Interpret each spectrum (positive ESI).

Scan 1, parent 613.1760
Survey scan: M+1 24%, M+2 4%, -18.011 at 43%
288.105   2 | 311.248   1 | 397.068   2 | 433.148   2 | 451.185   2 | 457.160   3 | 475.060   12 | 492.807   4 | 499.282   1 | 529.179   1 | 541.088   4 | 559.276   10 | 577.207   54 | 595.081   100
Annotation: Best ion formula, uncertain: C27H33O16+. Another ion of the same compound would help confirm this. Much of the strong signal is not assigned to this ion. tR 2088 s. CE 35.

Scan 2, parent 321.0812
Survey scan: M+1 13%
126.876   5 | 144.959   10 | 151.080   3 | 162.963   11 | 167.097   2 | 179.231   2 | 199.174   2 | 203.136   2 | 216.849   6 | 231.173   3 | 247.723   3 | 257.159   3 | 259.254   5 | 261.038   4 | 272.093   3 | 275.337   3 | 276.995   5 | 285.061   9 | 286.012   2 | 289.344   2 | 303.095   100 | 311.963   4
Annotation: Best ion formula, uncertain: C12H17O10+. Another ion of the same compound would help confirm this. Much of the strong signal is not assigned to this ion. tR 2093 s. CE 35.

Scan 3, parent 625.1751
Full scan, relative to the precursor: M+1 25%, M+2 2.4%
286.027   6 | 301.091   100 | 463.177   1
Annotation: Best ion formula, uncertain: C28H33O16+. A better scan would help confirm this. tR 2080 s. CE 35.
Peak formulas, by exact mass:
301.091 C13H17O8+

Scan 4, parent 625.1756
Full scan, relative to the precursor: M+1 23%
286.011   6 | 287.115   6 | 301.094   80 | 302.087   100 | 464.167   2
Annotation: Best ion formula, uncertain: C28H33O16+. A better scan would help confirm this. tR 2090 s. CE 35.

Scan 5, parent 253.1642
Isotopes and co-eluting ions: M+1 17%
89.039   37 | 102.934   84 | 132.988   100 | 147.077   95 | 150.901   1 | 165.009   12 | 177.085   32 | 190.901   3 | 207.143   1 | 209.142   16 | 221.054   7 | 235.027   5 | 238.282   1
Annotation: Formula: undetermined. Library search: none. tR 2077 s. CE 35.

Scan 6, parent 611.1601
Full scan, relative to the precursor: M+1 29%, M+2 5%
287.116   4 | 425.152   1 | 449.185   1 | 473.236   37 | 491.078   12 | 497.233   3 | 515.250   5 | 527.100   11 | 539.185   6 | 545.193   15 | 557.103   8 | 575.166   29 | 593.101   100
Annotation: Best ion formula, uncertain: C27H31O16+. A better scan would help confirm this. Much of the strong signal is not assigned to this ion. tR 2132 s. CE 35.

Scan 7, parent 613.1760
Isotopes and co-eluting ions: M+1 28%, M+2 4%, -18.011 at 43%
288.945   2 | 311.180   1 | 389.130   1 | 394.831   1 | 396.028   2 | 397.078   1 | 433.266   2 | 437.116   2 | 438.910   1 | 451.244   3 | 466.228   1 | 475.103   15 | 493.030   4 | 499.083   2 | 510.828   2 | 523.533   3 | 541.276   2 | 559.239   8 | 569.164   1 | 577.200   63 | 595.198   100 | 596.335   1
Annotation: Best ion formula, uncertain: C27H33O16+. Another ion of the same compound would help confirm this. Much of the strong signal is not assigned to this ion. tR 2091 s. CE 35.

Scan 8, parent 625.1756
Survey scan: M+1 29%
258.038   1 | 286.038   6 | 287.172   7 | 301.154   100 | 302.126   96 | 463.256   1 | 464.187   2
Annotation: Best ion formula, uncertain: C28H33O16+. A better scan would help confirm this. Much of the strong signal is not assigned to this ion. tR 2085 s. CE 35.

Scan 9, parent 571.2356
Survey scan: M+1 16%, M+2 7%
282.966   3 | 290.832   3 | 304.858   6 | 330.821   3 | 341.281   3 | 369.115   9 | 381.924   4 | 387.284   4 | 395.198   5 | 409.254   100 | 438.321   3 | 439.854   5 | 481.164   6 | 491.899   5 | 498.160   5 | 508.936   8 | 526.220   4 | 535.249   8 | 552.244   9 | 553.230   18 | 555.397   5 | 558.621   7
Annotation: Ranked ion formulas (unconfirmed): C22H44N4O7PS2+ (score 0.18, explains 50%). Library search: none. tR 2106 s. CE 35.

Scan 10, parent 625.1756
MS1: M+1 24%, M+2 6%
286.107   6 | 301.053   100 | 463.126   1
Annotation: Best ion formula, uncertain: C28H33O16+. A better scan would help confirm this. tR 2082 s. CE 35.

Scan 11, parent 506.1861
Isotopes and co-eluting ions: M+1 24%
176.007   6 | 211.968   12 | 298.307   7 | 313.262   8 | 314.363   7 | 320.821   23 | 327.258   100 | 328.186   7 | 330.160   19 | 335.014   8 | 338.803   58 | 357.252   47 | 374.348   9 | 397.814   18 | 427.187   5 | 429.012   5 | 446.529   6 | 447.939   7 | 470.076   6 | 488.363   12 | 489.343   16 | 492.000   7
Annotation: Best ion formula, uncertain: C21H32NO13+. Much of the strong signal is not assigned to this ion. tR 2094 s. CE 35.

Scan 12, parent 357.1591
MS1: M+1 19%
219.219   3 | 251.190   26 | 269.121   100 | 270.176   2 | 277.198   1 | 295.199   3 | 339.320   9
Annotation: Ranked ion formulas (unconfirmed): C23H21N2O2+ (score 0.22, explains 42%). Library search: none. tR 2120 s. CE 35.

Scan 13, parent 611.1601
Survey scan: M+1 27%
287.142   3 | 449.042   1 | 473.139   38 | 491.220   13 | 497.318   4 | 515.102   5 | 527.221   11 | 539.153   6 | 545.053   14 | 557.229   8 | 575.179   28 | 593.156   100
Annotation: Best ion formula, uncertain: C27H31O16+. A better scan would help confirm this. Much of the strong signal is not assigned to this ion. tR 2130 s. CE 35.

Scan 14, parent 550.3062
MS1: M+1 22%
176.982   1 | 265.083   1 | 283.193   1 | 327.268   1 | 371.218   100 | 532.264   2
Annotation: Ranked ion formulas (unconfirmed): C26H50NO7P2+ (score 0.37, explains 92%). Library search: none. tR 2122 s. CE 35.

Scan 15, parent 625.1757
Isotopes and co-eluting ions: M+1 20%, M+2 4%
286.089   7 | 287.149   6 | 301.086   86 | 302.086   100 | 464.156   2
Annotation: Best ion formula, uncertain: C28H33O16+. A better scan would help confirm this. tR 2089 s. CE 35.

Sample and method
Listed for the study as a whole: Petroselinum crispum, blank sample
Acquired on: LTQ-FT (Thermo Fisher Scientific)
Run details: organism: Petroselinum crispum; cultivar: Paramount; tissue: shoot; treatment: greenhouse grown, 15N labeled
Title: LC-MS analysis of parsley
Accession: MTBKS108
